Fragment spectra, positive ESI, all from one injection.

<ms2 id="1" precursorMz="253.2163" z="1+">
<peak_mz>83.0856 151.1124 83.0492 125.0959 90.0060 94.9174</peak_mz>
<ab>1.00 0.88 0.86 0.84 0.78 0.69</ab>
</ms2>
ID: Tentative composition C16H29O2+. The spectrum may be mixed. tR 1.5 min. Energy setting: 30.
Possible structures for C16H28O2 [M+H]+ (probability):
  3-(3,5-dimethylcyclohexyl)oxy-2,2-diethylcyclobutan-1-one, CCC1(CC)C(=O)CC1OC1CC(C)CC(C)C1, p=10%
  3-(3,4-dimethylcyclohexyl)oxy-2,2-diethylcyclobutan-1-one, CCC1(CC)C(=O)CC1OC1CCC(C)C(C)C1, p=4%
  2,2-diethyl-3-(2-ethylcyclohexyl)oxycyclobutan-1-one, CCC1CCCCC1OC1CC(=O)C1(CC)CC, p=3%
  not listed, p=83%
Peaks:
  m/z 151.1124 C10H15O+
  m/z 125.0959 C8H13O+
  m/z 83.0856 C6H11+
  m/z 83.0492 C5H7O+

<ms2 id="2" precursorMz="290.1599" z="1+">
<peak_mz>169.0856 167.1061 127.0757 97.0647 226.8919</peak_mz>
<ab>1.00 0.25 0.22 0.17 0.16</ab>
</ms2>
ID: Tentative composition C13H24NO6+. tR 1.5 min. Energy setting: 30.
Possible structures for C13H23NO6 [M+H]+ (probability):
  diethyl 2-[(2S)-4-methyl-1-nitropentan-2-yl]propanedioate, CCOC(=O)C(C(=O)OCC)C(CC(C)C)C[N+](=O)[O-], p=18%
  not listed, p=82%
Peaks:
  m/z 169.0856 C9H13O3+
  m/z 167.1061 C10H15O2+
  m/z 127.0757 C7H11O2+
  m/z 97.0647 C6H9O+

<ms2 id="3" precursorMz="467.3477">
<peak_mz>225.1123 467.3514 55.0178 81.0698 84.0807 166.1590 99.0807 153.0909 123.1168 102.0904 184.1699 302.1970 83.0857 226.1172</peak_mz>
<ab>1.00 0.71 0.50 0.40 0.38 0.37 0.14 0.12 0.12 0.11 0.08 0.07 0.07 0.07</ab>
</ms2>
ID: Tentative formulas, best first: C26H47N2O5+, score 0.94. Under C26H47N2O5+: assigned ions: 225.1123 C12H17O4+, 184.1699 C11H22NO+, 166.1590 C11H20N+, 153.0909 C9H13O2+, 123.1168 C9H15+, 102.0904 C5H12NO+, 99.0807 C6H11O+, 84.0807 C5H10N+, 83.0857 C6H11+, 81.0698 C6H9+, 55.0178 C3H3O+. The spectrum may be mixed. tR 1.5 min. Energy setting: 30.

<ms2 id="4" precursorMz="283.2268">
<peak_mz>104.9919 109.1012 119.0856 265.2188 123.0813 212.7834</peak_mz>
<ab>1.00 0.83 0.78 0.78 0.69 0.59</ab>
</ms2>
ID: Tentative composition C17H31O3+. This scan alone may not settle the call. The spectrum may be mixed. tR 1.5 min. Energy setting: 30.

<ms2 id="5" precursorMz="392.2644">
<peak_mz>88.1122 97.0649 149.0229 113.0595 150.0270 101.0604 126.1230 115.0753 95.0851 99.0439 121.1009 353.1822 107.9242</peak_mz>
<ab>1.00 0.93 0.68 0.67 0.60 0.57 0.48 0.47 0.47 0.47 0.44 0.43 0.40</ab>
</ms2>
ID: Tentative composition C19H38NO7+. The spectrum may be mixed. tR 1.5 min. Energy setting: 30.
Peaks:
  m/z 149.0229 C8H5O3+
  m/z 121.1009 C9H13+
  m/z 115.0753 C6H11O2+
  m/z 113.0595 C6H9O2+
  m/z 101.0604 C5H9O2+
  m/z 99.0439 C5H7O2+
  m/z 97.0649 C6H9O+
  m/z 95.0851 C7H11+
  m/z 88.1122 C5H14N+

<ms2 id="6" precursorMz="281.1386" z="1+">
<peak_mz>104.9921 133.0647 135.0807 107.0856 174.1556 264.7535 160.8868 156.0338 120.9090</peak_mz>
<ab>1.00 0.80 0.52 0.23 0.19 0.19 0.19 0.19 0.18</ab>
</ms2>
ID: Ion formula C15H21O5+; adduct and structure open. This scan alone may not settle the call. The spectrum may be mixed. tR 1.5 min. Energy setting: 30.

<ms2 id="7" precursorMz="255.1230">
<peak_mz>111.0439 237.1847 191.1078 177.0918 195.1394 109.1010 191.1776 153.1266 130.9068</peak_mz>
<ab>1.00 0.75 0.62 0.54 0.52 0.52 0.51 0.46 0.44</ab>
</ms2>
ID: Tentative composition C13H19O5+. This scan alone may not settle the call. The spectrum may be mixed. tR 1.5 min. Energy setting: 30.

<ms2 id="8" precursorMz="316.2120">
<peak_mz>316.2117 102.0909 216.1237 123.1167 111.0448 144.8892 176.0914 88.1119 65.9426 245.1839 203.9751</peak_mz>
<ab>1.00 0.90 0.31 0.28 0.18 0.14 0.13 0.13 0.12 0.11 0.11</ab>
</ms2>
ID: Tentatively COC(=O)CCC(=O)OCCN1C(C)(C)CC(O)CC1(C)C (C16H29NO5, [M+H]+). tR 1.5 min. Energy setting: 30.
Possible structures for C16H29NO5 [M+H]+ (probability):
  COC(=O)CCC(=O)OCCN1C(C)(C)CC(O)CC1(C)C, p=60%
  not listed, p=40%
Peaks:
  m/z 316.2117 C16H30NO5+ (precursor)
  m/z 176.0914 C7H14NO4+
  m/z 123.1167 C9H15+
  m/z 111.0448 C6H7O2+
  m/z 102.0909 C5H12NO+
  m/z 88.1119 C5H14N+

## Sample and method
Source: Caenorhabditis elegans
Acquired on: Thermo Orbitrap ID-X Tribrid
Genotype: osm-8(dr170) mutant
Medium: NGM plates with OP50, 51 mM NaCl
Method: positive mode lipidomics, C18
Time: day 1 adult
Material: whole worms (day 1 adults)
Sample metadata: sample source: C.Elegans tissue
Data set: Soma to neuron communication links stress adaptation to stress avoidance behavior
